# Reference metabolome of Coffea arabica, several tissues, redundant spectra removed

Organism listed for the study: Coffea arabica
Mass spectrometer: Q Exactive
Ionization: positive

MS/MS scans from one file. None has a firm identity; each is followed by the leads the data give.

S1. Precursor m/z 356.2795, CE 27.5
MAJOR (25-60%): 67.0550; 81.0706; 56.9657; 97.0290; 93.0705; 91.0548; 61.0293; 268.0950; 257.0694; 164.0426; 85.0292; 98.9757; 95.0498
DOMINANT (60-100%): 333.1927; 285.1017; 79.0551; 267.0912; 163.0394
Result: The ion is C20H38NO4+.
Peak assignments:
  97.0290 C5H5O2+
  95.0498 C6H7O+
  93.0705 C7H9+
  91.0548 C7H7+
  85.0292 C4H5O2+
  81.0706 C6H9+
  79.0551 C6H7+
  67.0550 C5H7+
  61.0293 C2H5O2+

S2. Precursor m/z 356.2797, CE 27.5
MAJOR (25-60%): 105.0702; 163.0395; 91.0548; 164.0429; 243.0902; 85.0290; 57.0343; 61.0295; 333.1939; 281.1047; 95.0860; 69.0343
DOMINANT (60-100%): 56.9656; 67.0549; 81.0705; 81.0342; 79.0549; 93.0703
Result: Ion formula probably C20H38NO4+.
Peak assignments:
  105.0702 C8H9+
  95.0860 C7H11+
  93.0703 C7H9+
  91.0548 C7H7+
  85.0290 C4H5O2+
  81.0705 C6H9+
  81.0342 C5H5O+
  79.0549 C6H7+
  69.0343 C4H5O+
  67.0549 C5H7+
  61.0295 C2H5O2+
  57.0343 C3H5O+

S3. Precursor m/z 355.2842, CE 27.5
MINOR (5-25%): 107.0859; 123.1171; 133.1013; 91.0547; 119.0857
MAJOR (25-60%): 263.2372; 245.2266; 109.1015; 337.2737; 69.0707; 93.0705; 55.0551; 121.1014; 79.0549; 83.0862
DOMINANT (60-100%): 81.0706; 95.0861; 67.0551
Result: Ion C21H39O4+, likely [M+H]+ of C21H38O4; structure open.
Peak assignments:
  337.2737 C21H37O3+
  263.2372 C18H31O+
  245.2266 C18H29+
  133.1013 C10H13+
  123.1171 C9H15+
  121.1014 C9H13+
  119.0857 C9H11+
  109.1015 C8H13+
  107.0859 C8H11+
  95.0861 C7H11+
  93.0705 C7H9+
  91.0547 C7H7+
  83.0862 C6H11+
  81.0706 C6H9+
  79.0549 C6H7+
  69.0707 C5H9+
  67.0551 C5H7+
  55.0551 C4H7+

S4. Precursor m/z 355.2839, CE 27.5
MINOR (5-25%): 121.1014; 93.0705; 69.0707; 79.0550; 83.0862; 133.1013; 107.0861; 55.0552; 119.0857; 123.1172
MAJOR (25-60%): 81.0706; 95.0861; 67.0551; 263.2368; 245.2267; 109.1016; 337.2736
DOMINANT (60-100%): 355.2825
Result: Losses from the precursor: H2O to 337.2736. Low-mass fragments fit 133.1013 C10H13+, 123.1172 C9H15+, 121.1014 C9H13+, 119.0857 C9H11+, 109.1016 C8H13+, 107.0861 C8H11+, 95.0861 C7H11+, 93.0705 C7H9+, 81.0706 C6H9+. Formula: undetermined. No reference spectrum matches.

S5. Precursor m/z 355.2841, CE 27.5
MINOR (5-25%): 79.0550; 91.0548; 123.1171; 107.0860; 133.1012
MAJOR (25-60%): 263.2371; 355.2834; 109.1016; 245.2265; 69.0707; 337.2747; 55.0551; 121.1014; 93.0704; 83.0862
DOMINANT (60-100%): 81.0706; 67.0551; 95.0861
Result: Ion C21H39O4+, likely [M+H]+ of C21H38O4; structure open.
Peak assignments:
  355.2834 C21H39O4+ precursor
  337.2747 C21H37O3+
  263.2371 C18H31O+
  245.2265 C18H29+
  133.1012 C10H13+
  123.1171 C9H15+
  121.1014 C9H13+
  109.1016 C8H13+
  107.0860 C8H11+
  95.0861 C7H11+
  93.0704 C7H9+
  91.0548 C7H7+
  83.0862 C6H11+
  81.0706 C6H9+
  79.0550 C6H7+
  69.0707 C5H9+
  67.0551 C5H7+
  55.0551 C4H7+

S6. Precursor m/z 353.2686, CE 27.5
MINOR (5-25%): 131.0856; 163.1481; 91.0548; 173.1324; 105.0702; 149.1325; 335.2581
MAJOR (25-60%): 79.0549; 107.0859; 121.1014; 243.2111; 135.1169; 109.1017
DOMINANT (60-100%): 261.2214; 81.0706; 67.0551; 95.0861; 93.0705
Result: A weak lead: MG 18:3, C21H36O4, [M+H]+.
Peak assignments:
  335.2581 C21H35O3+
  261.2214 C18H29O+
  243.2111 C18H27+
  173.1324 C13H17+
  163.1481 C12H19+
  149.1325 C11H17+
  135.1169 C10H15+
  131.0856 C10H11+
  121.1014 C9H13+
  109.1017 C8H13+
  107.0859 C8H11+
  105.0702 C8H9+
  95.0861 C7H11+
  93.0705 C7H9+
  91.0548 C7H7+
  81.0706 C6H9+
  79.0549 C6H7+
  67.0551 C5H7+

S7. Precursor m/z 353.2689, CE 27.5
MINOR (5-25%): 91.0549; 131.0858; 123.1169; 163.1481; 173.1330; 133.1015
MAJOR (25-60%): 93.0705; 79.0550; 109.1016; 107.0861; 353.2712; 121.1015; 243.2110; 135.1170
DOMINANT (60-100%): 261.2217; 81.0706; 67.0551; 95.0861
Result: A weak lead: MG 18:3, C21H36O4, [M+H]+.
Peak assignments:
  353.2712 C21H37O4+ precursor
  261.2217 C18H29O+
  243.2110 C18H27+
  173.1330 C13H17+
  163.1481 C12H19+
  135.1170 C10H15+
  133.1015 C10H13+
  131.0858 C10H11+
  123.1169 C9H15+
  121.1015 C9H13+
  109.1016 C8H13+
  107.0861 C8H11+
  95.0861 C7H11+
  93.0705 C7H9+
  91.0549 C7H7+
  81.0706 C6H9+
  79.0550 C6H7+
  67.0551 C5H7+

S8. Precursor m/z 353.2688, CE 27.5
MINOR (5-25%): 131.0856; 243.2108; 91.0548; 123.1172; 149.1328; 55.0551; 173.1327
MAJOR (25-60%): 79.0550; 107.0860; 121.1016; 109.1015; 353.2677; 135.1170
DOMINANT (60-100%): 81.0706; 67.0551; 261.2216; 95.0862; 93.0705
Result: A weak lead: MG 18:3, C21H36O4, [M+H]+.
Peak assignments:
  353.2677 C21H37O4+ precursor
  261.2216 C18H29O+
  243.2108 C18H27+
  173.1327 C13H17+
  149.1328 C11H17+
  135.1170 C10H15+
  131.0856 C10H11+
  123.1172 C9H15+
  121.1016 C9H13+
  109.1015 C8H13+
  107.0860 C8H11+
  95.0862 C7H11+
  93.0705 C7H9+
  91.0548 C7H7+
  81.0706 C6H9+
  79.0550 C6H7+
  67.0551 C5H7+
  55.0551 C4H7+

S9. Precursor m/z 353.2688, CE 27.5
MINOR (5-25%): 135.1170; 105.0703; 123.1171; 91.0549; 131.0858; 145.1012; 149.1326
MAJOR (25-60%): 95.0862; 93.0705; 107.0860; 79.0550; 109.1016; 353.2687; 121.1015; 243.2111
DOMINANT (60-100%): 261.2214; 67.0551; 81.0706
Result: A weak lead: MG 18:3, C21H36O4, [M+H]+.
Peak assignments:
  353.2687 C21H37O4+ precursor
  261.2214 C18H29O+
  243.2111 C18H27+
  149.1326 C11H17+
  145.1012 C11H13+
  135.1170 C10H15+
  131.0858 C10H11+
  123.1171 C9H15+
  121.1015 C9H13+
  109.1016 C8H13+
  107.0860 C8H11+
  105.0703 C8H9+
  95.0862 C7H11+
  93.0705 C7H9+
  91.0549 C7H7+
  81.0706 C6H9+
  79.0550 C6H7+
  67.0551 C5H7+

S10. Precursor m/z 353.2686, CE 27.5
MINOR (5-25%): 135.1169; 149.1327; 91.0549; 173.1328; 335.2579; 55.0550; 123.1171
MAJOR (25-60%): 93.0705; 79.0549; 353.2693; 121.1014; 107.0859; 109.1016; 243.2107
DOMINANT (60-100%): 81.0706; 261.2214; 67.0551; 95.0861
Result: A weak lead: MG 18:3, C21H36O4, [M+H]+.
Peak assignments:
  353.2693 C21H37O4+ precursor
  335.2579 C21H35O3+
  261.2214 C18H29O+
  243.2107 C18H27+
  173.1328 C13H17+
  149.1327 C11H17+
  135.1169 C10H15+
  123.1171 C9H15+
  121.1014 C9H13+
  109.1016 C8H13+
  107.0859 C8H11+
  95.0861 C7H11+
  93.0705 C7H9+
  91.0549 C7H7+
  81.0706 C6H9+
  79.0549 C6H7+
  67.0551 C5H7+
  55.0550 C4H7+

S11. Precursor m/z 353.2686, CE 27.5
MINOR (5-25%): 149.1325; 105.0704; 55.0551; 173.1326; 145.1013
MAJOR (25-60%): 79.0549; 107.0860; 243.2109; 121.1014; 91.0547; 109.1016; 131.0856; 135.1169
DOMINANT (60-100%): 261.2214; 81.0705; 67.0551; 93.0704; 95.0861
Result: A weak lead: MG 18:3, C21H36O4, [M+H]+.
Peak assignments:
  261.2214 C18H29O+
  243.2109 C18H27+
  173.1326 C13H17+
  149.1325 C11H17+
  145.1013 C11H13+
  135.1169 C10H15+
  131.0856 C10H11+
  121.1014 C9H13+
  109.1016 C8H13+
  107.0860 C8H11+
  105.0704 C8H9+
  95.0861 C7H11+
  93.0704 C7H9+
  91.0547 C7H7+
  81.0705 C6H9+
  79.0549 C6H7+
  67.0551 C5H7+
  55.0551 C4H7+

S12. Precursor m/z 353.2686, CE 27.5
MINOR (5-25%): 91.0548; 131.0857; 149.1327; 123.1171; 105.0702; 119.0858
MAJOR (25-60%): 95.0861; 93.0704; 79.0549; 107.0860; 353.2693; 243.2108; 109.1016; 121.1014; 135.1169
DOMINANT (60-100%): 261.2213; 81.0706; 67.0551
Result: A weak lead: MG 18:3, C21H36O4, [M+H]+.
Peak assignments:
  353.2693 C21H37O4+ precursor
  261.2213 C18H29O+
  243.2108 C18H27+
  149.1327 C11H17+
  135.1169 C10H15+
  131.0857 C10H11+
  123.1171 C9H15+
  121.1014 C9H13+
  119.0858 C9H11+
  109.1016 C8H13+
  107.0860 C8H11+
  105.0702 C8H9+
  95.0861 C7H11+
  93.0704 C7H9+
  91.0548 C7H7+
  81.0706 C6H9+
  79.0549 C6H7+
  67.0551 C5H7+

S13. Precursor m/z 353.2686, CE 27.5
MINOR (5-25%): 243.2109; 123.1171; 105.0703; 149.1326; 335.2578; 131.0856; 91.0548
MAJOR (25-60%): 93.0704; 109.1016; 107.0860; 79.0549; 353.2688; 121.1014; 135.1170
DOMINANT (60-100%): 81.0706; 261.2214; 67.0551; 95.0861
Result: A weak lead: MG 18:3, C21H36O4, [M+H]+.
Peak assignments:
  353.2688 C21H37O4+ precursor
  335.2578 C21H35O3+
  261.2214 C18H29O+
  243.2109 C18H27+
  149.1326 C11H17+
  135.1170 C10H15+
  131.0856 C10H11+
  123.1171 C9H15+
  121.1014 C9H13+
  109.1016 C8H13+
  107.0860 C8H11+
  105.0703 C8H9+
  95.0861 C7H11+
  93.0704 C7H9+
  91.0548 C7H7+
  81.0706 C6H9+
  79.0549 C6H7+
  67.0551 C5H7+

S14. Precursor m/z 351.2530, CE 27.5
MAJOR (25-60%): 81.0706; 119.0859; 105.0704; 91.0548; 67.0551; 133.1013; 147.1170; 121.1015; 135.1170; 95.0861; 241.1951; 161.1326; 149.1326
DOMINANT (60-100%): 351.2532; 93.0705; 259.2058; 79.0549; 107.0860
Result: Ion C21H35O4+, likely [M+H]+ of C21H34O4; structure open.
Peak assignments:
  351.2532 C21H35O4+ precursor
  259.2058 C18H27O+
  241.1951 C18H25+
  161.1326 C12H17+
  149.1326 C11H17+
  147.1170 C11H15+
  135.1170 C10H15+
  133.1013 C10H13+
  121.1015 C9H13+
  119.0859 C9H11+
  107.0860 C8H11+
  105.0704 C8H9+
  95.0861 C7H11+
  93.0705 C7H9+
  91.0548 C7H7+
  81.0706 C6H9+
  79.0549 C6H7+
  67.0551 C5H7+

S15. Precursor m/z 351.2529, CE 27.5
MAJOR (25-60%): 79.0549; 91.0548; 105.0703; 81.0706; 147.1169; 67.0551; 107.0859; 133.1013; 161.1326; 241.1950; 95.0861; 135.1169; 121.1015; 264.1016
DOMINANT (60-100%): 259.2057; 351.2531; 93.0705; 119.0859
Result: A weak lead: MG 18:4, C21H34O4, [M+H]+.
Peak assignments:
  351.2531 C21H35O4+ precursor
  259.2057 C18H27O+
  241.1950 C18H25+
  161.1326 C12H17+
  147.1169 C11H15+
  135.1169 C10H15+
  133.1013 C10H13+
  121.1015 C9H13+
  119.0859 C9H11+
  107.0859 C8H11+
  105.0703 C8H9+
  95.0861 C7H11+
  93.0705 C7H9+
  91.0548 C7H7+
  81.0706 C6H9+
  79.0549 C6H7+
  67.0551 C5H7+

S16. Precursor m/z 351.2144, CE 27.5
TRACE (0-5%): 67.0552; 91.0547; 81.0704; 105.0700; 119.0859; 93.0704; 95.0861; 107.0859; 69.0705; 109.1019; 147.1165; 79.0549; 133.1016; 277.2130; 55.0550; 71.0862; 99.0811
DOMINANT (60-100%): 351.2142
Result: Ion formula probably C18H32NaO5+. This spectrum alone may not be enough to confirm it.
Peak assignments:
  351.2142 C18H32NaO5+ precursor
  147.1165 C11H15+
  133.1016 C10H13+
  119.0859 C9H11+
  109.1019 C8H13+
  107.0859 C8H11+
  105.0700 C8H9+
  99.0811 C6H11O+
  95.0861 C7H11+
  93.0704 C7H9+
  91.0547 C7H7+
  81.0704 C6H9+
  79.0549 C6H7+
  71.0862 C5H11+
  69.0705 C5H9+
  67.0552 C5H7+
  55.0550 C4H7+

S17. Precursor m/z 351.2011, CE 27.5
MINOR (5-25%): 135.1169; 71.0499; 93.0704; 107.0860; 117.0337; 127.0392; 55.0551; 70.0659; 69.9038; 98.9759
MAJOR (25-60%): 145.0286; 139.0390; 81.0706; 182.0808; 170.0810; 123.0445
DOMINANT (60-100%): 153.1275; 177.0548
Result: Low-mass fragments fit 170.0810 C8H12NO3+, 153.1275 C10H17O+, 139.0390 C7H7O3+, 135.1169 C10H15+, 127.0392 C6H7O3+, 123.0445 C7H7O2+, 107.0860 C8H11+, 93.0704 C7H9+, 81.0706 C6H9+. Formula: undetermined. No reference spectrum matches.

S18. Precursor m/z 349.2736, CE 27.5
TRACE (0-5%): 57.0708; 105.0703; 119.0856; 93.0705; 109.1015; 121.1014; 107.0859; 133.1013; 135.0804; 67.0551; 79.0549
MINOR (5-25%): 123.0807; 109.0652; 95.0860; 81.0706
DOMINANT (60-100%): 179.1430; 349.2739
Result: Tentatively 12,15-Epoxy-13,14-dimethyleicosa-10,12,14-trienoic acid, CCCCCc1oc(C=CCCCCCCCCC(=O)O)c(C)c1C or a related isomer (C22H36O3, [M+H]+). Likely class: Fatty Acyls.
Ranked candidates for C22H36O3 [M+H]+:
  12,15-Epoxy-13,14-dimethyleicosa-10,12,14-trienoic acid, CCCCCc1oc(C=CCCCCCCCCC(=O)O)c(C)c1C (0.55)
  not listed (0.45)
Peak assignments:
  349.2739 C22H37O3+ precursor
  179.1430 C12H19O+
  123.0807 C8H11O+
  109.0652 C7H9O+
  105.0703 C8H9+
  95.0860 C7H11+
  81.0706 C6H9+
  57.0708 C4H9+

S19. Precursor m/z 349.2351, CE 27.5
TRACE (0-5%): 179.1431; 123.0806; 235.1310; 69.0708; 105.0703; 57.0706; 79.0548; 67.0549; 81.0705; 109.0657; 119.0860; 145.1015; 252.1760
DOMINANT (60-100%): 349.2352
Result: Low-mass fragments fit 145.1015 C11H13+, 123.0806 C8H11O+, 119.0860 C9H11+, 105.0703 C8H9+, 81.0705 C6H9+, 79.0548 C6H7+, 67.0549 C5H7+. Ranked ion formulas (unconfirmed): C19H34NaO4+, score 0.23. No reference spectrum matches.

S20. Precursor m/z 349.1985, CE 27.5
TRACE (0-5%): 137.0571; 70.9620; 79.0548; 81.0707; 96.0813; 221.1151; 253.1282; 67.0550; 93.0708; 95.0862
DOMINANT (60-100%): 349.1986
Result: Ion formula probably C18H30NaO5+.
Peak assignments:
  349.1986 C18H30NaO5+ precursor
  221.1151 C11H18NaO3+
  137.0571 C6H10NaO2+
  95.0862 C7H11+
  93.0708 C7H9+
  81.0707 C6H9+
  79.0548 C6H7+
  67.0550 C5H7+

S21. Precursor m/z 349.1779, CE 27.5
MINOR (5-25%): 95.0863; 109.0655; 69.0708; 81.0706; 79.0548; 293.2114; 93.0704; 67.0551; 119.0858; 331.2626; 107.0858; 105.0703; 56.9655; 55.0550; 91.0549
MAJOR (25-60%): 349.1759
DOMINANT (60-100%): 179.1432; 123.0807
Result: Ion formula probably C18H30KO4+. This spectrum alone may not be enough to confirm it.
Peak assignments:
  349.1759 C18H30KO4+ precursor
  293.2114 C18H29O3+
  179.1432 C12H19O+
  123.0807 C8H11O+
  119.0858 C9H11+
  109.0655 C7H9O+
  107.0858 C8H11+
  105.0703 C8H9+
  95.0863 C7H11+
  93.0704 C7H9+
  91.0549 C7H7+
  81.0706 C6H9+
  79.0548 C6H7+
  69.0708 C5H9+
  67.0551 C5H7+
  55.0550 C4H7+

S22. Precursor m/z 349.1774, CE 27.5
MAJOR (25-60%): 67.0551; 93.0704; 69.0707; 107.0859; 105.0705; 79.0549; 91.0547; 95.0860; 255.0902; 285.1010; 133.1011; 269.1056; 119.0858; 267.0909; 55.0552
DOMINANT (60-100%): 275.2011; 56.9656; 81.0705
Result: Low-mass fragments fit 133.1011 C10H13+, 119.0858 C9H11+, 107.0859 C8H11+, 105.0705 C8H9+, 95.0860 C7H11+, 93.0704 C7H9+, 91.0547 C7H7+, 81.0705 C6H9+, 79.0549 C6H7+. Formula: undetermined. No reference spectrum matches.

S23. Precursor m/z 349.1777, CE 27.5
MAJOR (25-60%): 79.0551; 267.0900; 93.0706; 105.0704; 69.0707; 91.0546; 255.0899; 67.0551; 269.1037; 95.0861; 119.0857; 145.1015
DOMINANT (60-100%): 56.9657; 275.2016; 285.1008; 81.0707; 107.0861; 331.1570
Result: Reads as metal adduct ion.

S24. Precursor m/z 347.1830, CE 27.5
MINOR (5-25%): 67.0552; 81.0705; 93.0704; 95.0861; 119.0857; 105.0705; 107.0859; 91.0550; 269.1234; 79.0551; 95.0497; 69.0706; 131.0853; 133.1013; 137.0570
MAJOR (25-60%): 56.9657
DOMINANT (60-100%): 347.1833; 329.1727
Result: Ion formula probably C18H28NaO5+.
Peak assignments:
  347.1833 C18H28NaO5+ precursor
  329.1727 C18H26NaO4+
  137.0570 C6H10NaO2+
  133.1013 C10H13+
  131.0853 C10H11+
  119.0857 C9H11+
  107.0859 C8H11+
  105.0705 C8H9+
  95.0861 C7H11+
  95.0497 C6H7O+
  93.0704 C7H9+
  91.0550 C7H7+
  81.0705 C6H9+
  79.0551 C6H7+
  69.0706 C5H9+
  67.0552 C5H7+

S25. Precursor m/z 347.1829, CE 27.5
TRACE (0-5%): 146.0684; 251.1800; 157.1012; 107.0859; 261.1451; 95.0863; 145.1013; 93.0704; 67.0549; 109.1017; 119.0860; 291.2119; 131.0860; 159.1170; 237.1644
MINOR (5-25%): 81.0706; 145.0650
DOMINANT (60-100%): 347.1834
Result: Ion formula probably C18H28NaO5+.
Peak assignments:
  347.1834 C18H28NaO5+ precursor
  159.1170 C12H15+
  157.1012 C12H13+
  145.1013 C11H13+
  145.0650 C10H9O+
  131.0860 C10H11+
  119.0860 C9H11+
  109.1017 C8H13+
  107.0859 C8H11+
  95.0863 C7H11+
  93.0704 C7H9+
  81.0706 C6H9+
  67.0549 C5H7+
